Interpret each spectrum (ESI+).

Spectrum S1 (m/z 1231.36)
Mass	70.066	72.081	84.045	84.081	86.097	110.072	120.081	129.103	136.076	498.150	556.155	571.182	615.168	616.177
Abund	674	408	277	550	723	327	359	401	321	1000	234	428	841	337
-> Small ions: 136.076 C8H10NO+, 129.103 C6H13N2O+, 120.081 C8H10N+, 110.072 C5H8N3+, 86.097 C5H12N+, 84.081 C5H10N+, 84.045 C4H6NO+, 72.081 C4H10N+, 70.066 C4H8N+. Possible markers: 136.076 (tyrosine immonium), 120.081 (phenylalanine immonium), 110.072 (histidine immonium). RT = 5.4 min

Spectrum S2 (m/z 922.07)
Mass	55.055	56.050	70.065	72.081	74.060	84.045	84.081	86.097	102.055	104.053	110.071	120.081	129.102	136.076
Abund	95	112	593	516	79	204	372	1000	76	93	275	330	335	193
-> Small ions: 136.076 C8H10NO+, 129.102 C6H13N2O+, 120.081 C8H10N+, 110.071 C5H8N3+, 102.055 C4H8NO2+, 86.097 C5H12N+, 84.081 C5H10N+, 84.045 C4H6NO+, 74.060 C3H8NO+, 72.081 C4H10N+, 70.065 C4H8N+, 56.050 C3H6N+, 55.055 C4H7+. Possible markers: 136.076 (tyrosine immonium), 120.081 (phenylalanine immonium), 110.071 (histidine immonium). RT = 5.4 min

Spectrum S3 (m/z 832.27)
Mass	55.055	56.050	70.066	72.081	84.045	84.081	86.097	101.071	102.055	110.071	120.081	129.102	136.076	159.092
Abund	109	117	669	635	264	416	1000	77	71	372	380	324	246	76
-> Small ions: 159.092 C10H11N2+, 136.076 C8H10NO+, 129.102 C6H13N2O+, 120.081 C8H10N+, 110.071 C5H8N3+, 102.055 C4H8NO2+, 101.071 C4H9N2O+, 86.097 C5H12N+, 84.081 C5H10N+, 84.045 C4H6NO+, 72.081 C4H10N+, 70.066 C4H8N+, 56.050 C3H6N+, 55.055 C4H7+. Possible markers: 136.076 (tyrosine immonium), 120.081 (phenylalanine immonium), 110.071 (histidine immonium). RT = 5.4 min

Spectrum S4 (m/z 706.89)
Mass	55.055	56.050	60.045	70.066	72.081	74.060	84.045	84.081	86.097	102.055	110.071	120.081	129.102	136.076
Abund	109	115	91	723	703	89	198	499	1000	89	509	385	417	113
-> Small ions: 136.076 C8H10NO+, 129.102 C6H13N2O+, 120.081 C8H10N+, 110.071 C5H8N3+, 102.055 C4H8NO2+, 86.097 C5H12N+, 84.081 C5H10N+, 84.045 C4H6NO+, 74.060 C3H8NO+, 72.081 C4H10N+, 70.066 C4H8N+, 60.045 C2H6NO+, 56.050 C3H6N+, 55.055 C4H7+. Possible markers: 120.081 (phenylalanine immonium), 110.071 (histidine immonium), 86.097 (leucine or isoleucine immonium). RT = 5.6 min

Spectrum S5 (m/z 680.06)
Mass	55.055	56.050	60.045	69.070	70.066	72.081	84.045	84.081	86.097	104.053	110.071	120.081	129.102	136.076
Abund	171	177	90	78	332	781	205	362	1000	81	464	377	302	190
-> Small ions: 136.076 C8H10NO+, 129.102 C6H13N2O+, 120.081 C8H10N+, 110.071 C5H8N3+, 86.097 C5H12N+, 84.081 C5H10N+, 84.045 C4H6NO+, 72.081 C4H10N+, 70.066 C4H8N+, 69.070 C5H9+, 60.045 C2H6NO+, 56.050 C3H6N+, 55.055 C4H7+. Possible markers: 136.076 (tyrosine immonium), 120.081 (phenylalanine immonium), 110.071 (histidine immonium). RT = 5.6 min

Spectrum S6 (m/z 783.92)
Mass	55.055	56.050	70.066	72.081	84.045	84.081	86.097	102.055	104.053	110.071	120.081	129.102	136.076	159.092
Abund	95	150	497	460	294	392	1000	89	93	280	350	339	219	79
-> Small ions: 159.092 C10H11N2+, 136.076 C8H10NO+, 129.102 C6H13N2O+, 120.081 C8H10N+, 110.071 C5H8N3+, 102.055 C4H8NO2+, 86.097 C5H12N+, 84.081 C5H10N+, 84.045 C4H6NO+, 72.081 C4H10N+, 70.066 C4H8N+, 56.050 C3H6N+, 55.055 C4H7+. Possible markers: 136.076 (tyrosine immonium), 120.081 (phenylalanine immonium), 110.071 (histidine immonium). RT = 5.6 min

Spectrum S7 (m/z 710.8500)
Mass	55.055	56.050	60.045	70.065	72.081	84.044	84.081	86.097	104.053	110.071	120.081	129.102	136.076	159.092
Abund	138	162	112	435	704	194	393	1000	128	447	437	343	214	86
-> Small ions: 159.092 C10H11N2+, 136.076 C8H10NO+, 129.102 C6H13N2O+, 120.081 C8H10N+, 110.071 C5H8N3+, 86.097 C5H12N+, 84.081 C5H10N+, 84.044 C4H6NO+, 72.081 C4H10N+, 70.065 C4H8N+, 60.045 C2H6NO+, 56.050 C3H6N+, 55.055 C4H7+. Possible markers: 136.076 (tyrosine immonium), 120.081 (phenylalanine immonium), 110.071 (histidine immonium). RT = 5.7 min

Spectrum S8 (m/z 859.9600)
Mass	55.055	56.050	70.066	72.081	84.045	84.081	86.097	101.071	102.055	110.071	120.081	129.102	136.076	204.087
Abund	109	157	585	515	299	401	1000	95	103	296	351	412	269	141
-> Small ions: 136.076 C8H10NO+, 129.102 C6H13N2O+, 120.081 C8H10N+, 110.071 C5H8N3+, 102.055 C4H8NO2+, 101.071 C4H9N2O+, 86.097 C5H12N+, 84.081 C5H10N+, 84.045 C4H6NO+, 72.081 C4H10N+, 70.066 C4H8N+, 56.050 C3H6N+, 55.055 C4H7+. Possible markers: 136.076 (tyrosine immonium), 120.081 (phenylalanine immonium), 110.071 (histidine immonium). RT = 5.7 min

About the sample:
Organism or sample type: Mus musculus
MS platform: Q Exactive
Material: esophagus
Extract: methanol-water (1:1)
Method: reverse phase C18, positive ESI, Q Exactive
Project: ABX 3D Mouse Plates 1-16
Keywords: 3DMouse
